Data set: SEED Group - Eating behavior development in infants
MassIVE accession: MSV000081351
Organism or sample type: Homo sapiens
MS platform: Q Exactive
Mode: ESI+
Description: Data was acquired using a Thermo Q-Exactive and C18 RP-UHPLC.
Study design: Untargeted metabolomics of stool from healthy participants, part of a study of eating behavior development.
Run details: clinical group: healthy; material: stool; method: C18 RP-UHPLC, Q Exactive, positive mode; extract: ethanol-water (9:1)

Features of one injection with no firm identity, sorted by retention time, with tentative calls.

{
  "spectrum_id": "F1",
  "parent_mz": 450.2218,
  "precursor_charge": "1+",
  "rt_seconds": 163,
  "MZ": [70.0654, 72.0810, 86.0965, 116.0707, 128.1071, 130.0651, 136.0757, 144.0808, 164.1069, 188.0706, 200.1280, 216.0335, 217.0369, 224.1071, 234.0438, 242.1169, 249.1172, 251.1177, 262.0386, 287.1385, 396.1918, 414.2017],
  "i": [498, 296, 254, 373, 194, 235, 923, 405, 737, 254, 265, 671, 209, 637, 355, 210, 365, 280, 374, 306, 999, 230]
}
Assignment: Mass differences fit 2 H2O to 414.2017, 3 H2O to 396.1918. Fragments with one fitting formula: 164.1069 C10H14NO+, 144.0808 C10H10N+, 136.0757 C8H10NO+, 130.0651 C9H8N+, 128.1071 C7H14NO+, 116.0707 C5H10NO2+, 86.0965 C5H12N+, 72.0810 C4H10N+, 70.0654 C4H8N+. Possible markers: 136.0757 (tyrosine immonium), 130.0651 (indole methylene), 86.0965 (leucine or isoleucine immonium). No formula scored well. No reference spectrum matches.

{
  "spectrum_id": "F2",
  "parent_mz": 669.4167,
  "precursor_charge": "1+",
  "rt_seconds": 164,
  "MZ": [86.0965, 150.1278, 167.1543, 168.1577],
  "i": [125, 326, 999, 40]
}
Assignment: Fragments with one fitting formula: 167.1543 C10H19N2+, 150.1278 C10H16N+, 86.0965 C5H12N+. Ranked ion formulas (unconfirmed): C31H61N2O13+ (90% of fragment height). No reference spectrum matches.

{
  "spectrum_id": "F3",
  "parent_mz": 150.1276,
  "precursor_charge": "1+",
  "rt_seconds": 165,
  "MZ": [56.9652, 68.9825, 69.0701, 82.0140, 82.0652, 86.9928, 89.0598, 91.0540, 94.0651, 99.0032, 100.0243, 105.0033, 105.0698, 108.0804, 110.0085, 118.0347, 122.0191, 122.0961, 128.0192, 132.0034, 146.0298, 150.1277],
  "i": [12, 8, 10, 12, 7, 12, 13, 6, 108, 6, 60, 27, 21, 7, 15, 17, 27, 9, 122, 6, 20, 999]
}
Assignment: The ion is C10H16N+. This ion alone may not settle the call.

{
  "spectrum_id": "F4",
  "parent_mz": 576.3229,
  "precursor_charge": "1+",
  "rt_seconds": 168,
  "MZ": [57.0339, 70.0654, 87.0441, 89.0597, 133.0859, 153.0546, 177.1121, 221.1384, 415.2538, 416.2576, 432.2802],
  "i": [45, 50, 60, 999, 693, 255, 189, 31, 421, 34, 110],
  "ion": ["C3H5O+", "C4H8N+", "C4H7O2+", "C4H9O2+", "", "C8H9O3+", "C8H17O4+", "", "", "", "C19H38N5O6+"]
}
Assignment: Best ion formula, uncertain: C25H46N5O10+. This ion alone may not settle the call.

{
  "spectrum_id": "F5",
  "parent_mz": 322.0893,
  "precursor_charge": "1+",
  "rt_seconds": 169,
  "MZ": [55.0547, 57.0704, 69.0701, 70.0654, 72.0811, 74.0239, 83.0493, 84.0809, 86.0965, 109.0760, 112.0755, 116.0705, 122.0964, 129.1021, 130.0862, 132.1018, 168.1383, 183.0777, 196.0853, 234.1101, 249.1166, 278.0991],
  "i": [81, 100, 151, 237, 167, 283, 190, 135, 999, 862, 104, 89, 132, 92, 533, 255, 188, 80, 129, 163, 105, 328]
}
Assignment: Mass differences fit CO2 to 278.0991. Fragments with one fitting formula: 132.1018 C6H14NO2+, 130.0862 C6H12NO2+, 122.0964 C8H12N+, 116.0705 C5H10NO2+, 109.0760 C6H9N2+, 86.0965 C5H12N+, 84.0809 C5H10N+, 83.0493 C5H7O+, 74.0239 C2H4NO2+, 72.0811 C4H10N+, 70.0654 C4H8N+, 69.0701 C5H9+, 57.0704 C4H9+, 55.0547 C4H7+. Possible markers: 86.0965 (leucine or isoleucine immonium), 70.0654 (proline immonium). No formula scored well. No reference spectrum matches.

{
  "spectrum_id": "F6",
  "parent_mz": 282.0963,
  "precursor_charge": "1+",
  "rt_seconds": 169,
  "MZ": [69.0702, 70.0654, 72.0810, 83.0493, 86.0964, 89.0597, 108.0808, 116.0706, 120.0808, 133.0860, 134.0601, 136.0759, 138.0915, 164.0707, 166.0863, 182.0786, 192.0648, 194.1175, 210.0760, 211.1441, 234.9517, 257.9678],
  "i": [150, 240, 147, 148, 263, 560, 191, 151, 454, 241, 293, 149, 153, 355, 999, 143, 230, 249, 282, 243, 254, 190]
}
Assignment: Ranked ion formulas (unconfirmed): C13H16NO6+ (86% of fragment height). If right, neutral C13H15NO6, [M+H]+. If C13H16NO6+: peaks explained: 210.0760 C10H12NO4+, 194.1175 C11H16NO2+, 192.0648 C10H10NO3+, 166.0863 C9H12NO2+, 164.0707 C9H10NO2+, 138.0915 C8H12NO+, 136.0759 C8H10NO+, 134.0601 C8H8NO+, 120.0808 C8H10N+, 116.0706 C5H10NO2+, 108.0808 C7H10N+, 89.0597 C4H9O2+, 86.0964 C5H12N+, 83.0493 C5H7O+, 72.0810 C4H10N+, 70.0654 C4H8N+, 69.0702 C5H9+. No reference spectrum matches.

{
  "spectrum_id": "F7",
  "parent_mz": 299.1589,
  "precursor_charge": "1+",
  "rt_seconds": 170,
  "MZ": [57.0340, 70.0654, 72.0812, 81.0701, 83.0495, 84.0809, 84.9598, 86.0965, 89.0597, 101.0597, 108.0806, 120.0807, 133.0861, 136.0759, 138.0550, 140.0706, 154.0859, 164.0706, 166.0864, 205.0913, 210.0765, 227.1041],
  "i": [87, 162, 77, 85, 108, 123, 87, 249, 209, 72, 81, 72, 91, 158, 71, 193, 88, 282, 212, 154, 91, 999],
  "ion": ["C3H5O+", "C4H8N+", "C4H10N+", "C6H9+", "C5H7O+", "C5H10N+", "", "C5H12N+", "C4H9O2+", "C5H9O2+", "C7H10N+", "C8H10N+", "", "C8H10NO+", "C7H8NO2+", "C7H10NO2+", "C8H12NO2+", "C9H10NO2+", "C9H12NO2+", "", "C10H12NO4+", ""]
}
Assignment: Best ion formula, uncertain: C14H23N2O5+. This scan alone may not settle the call.
Chance of each structure for C14H22N2O5 [M+H]+: CCC(C)C(NC(=O)C1CO1)C(=O)N1CCCC1C(=O)O 7%; CCC(C)C(NC(=O)C(C)=O)C(=O)N1CCCC1C(=O)O (in silico) 5%; not listed 88%

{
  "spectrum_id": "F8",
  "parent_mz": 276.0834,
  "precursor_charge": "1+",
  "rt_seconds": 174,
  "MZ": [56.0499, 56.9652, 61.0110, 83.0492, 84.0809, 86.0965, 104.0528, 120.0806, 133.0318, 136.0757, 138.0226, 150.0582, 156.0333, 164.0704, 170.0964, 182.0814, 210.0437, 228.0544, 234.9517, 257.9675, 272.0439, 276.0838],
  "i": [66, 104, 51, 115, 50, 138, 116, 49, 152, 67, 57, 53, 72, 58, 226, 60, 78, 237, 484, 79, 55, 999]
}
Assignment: Fragments with one fitting formula: 136.0757 C8H10NO+, 120.0806 C8H10N+, 86.0965 C5H12N+, 84.0809 C5H10N+, 83.0492 C5H7O+, 56.0499 C3H6N+. Possible markers: 86.0965 (leucine or isoleucine immonium). No formula scored well. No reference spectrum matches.

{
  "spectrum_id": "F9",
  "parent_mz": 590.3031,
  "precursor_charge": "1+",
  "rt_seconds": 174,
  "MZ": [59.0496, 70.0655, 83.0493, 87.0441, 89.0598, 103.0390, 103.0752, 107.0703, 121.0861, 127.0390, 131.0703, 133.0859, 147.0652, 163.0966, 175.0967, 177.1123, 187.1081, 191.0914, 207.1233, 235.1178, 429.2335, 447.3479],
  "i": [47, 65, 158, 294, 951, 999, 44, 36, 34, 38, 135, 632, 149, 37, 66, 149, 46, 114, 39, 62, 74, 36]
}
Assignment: Fragments with one fitting formula: 131.0703 C6H11O3+, 103.0390 C4H7O3+, 89.0598 C4H9O2+, 87.0441 C4H7O2+, 83.0493 C5H7O+, 70.0655 C4H8N+. Possible markers: 89.0598 (polyethylene glycol unit). Ranked ion formulas (unconfirmed): C24H48NO15+ (95% of fragment height). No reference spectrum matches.

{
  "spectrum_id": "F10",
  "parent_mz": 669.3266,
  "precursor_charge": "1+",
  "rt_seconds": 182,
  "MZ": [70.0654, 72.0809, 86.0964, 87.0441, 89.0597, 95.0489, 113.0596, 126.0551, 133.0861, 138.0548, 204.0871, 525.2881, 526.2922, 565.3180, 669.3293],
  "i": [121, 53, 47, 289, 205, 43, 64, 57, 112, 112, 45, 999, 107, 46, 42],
  "ion": ["C4H8N+", "C4H10N+", "C5H12N+", "C4H7O2+", "", "C6H7O+", "C6H9O2+", "C6H8NO2+", "", "C7H8NO2+", "C8H14NO5+", "", "", "", "C38H45N4O7+ (precursor)"]
}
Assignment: Best ion formula, uncertain: C38H45N4O7+.

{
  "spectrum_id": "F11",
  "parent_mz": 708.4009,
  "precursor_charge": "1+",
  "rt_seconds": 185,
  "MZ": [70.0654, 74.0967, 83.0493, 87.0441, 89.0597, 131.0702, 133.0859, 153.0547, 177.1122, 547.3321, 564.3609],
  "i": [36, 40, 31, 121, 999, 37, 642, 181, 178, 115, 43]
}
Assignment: Fragments with one fitting formula: 153.0547 C8H9O3+, 89.0597 C4H9O2+, 87.0441 C4H7O2+. Possible markers: 89.0597 (polyethylene glycol unit). No formula scored well. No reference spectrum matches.

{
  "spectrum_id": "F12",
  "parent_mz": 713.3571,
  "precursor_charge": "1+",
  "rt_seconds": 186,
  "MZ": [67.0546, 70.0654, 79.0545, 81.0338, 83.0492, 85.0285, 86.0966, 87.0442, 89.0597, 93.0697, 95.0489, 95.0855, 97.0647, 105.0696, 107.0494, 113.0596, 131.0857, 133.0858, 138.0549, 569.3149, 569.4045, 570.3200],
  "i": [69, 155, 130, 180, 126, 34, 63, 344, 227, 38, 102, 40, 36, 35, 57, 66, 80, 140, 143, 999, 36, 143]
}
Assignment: Fragments with one fitting formula: 138.0549 C7H8NO2+, 131.0857 C10H11+, 113.0596 C6H9O2+, 107.0494 C7H7O+, 89.0597 C4H9O2+, 87.0442 C4H7O2+, 86.0966 C5H12N+, 83.0492 C5H7O+, 81.0338 C5H5O+, 79.0545 C6H7+, 70.0654 C4H8N+, 67.0546 C5H7+. Possible markers: 89.0597 (polyethylene glycol unit), 70.0654 (proline immonium). No formula scored well. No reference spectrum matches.

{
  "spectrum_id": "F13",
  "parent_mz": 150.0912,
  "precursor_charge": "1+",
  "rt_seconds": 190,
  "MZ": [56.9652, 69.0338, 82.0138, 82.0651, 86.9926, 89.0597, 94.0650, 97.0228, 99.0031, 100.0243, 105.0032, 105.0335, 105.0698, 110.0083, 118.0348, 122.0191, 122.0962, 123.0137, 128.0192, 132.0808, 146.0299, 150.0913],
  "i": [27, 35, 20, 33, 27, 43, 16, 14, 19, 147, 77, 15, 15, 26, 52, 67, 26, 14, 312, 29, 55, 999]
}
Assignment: Best ion formula, uncertain: C9H12NO+. The call may need more than this one scan.

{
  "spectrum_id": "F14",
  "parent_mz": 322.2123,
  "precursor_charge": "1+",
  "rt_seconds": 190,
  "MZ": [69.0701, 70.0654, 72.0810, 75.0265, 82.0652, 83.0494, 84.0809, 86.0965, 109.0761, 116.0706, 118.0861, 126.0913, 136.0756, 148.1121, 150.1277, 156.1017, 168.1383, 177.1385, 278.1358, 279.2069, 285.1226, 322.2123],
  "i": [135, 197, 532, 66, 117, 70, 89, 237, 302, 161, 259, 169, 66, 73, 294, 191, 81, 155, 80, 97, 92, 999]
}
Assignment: Mass differences fit HNCO to 279.2069. Ranked ion formulas (unconfirmed): C17H28N3O3+ (93% of fragment height). If right, neutral C17H27N3O3, [M+H]+. If C17H28N3O3+: main product ions: 279.2069 C16H27N2O2+, 177.1385 C11H17N2+, 168.1383 C10H18NO+, 156.1017 C8H14NO2+, 150.1277 C10H16N+, 148.1121 C10H14N+, 136.0756 C8H10NO+, 126.0913 C7H12NO+, 118.0861 C5H12NO2+, 116.0706 C5H10NO2+, 109.0761 C6H9N2+, 86.0965 C5H12N+, 84.0809 C5H10N+, 83.0494 C5H7O+, 82.0652 C5H8N+, 72.0810 C4H10N+, 70.0654 C4H8N+, 69.0701 C5H9+. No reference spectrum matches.

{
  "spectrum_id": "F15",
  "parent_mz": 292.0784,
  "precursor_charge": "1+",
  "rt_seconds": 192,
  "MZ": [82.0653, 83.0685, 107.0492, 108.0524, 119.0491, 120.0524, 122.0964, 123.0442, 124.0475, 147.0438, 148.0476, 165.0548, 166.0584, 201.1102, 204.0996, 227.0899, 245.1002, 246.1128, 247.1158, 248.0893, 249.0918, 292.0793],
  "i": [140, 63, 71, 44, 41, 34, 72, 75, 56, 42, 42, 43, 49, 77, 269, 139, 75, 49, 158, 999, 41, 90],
  "ion": ["C5H8N+", "", "C7H7O+", "", "C8H7O+", "", "C8H12N+", "C7H7O2+", "", "C9H7O2+", "", "C9H9O3+", "", "", "C10H15NNaO2+", "", "", "", "", "C11H15NNaO4+", "", "C12H15NNaO6+ (precursor)"]
}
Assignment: Best ion formula, uncertain: C12H15NNaO6+.
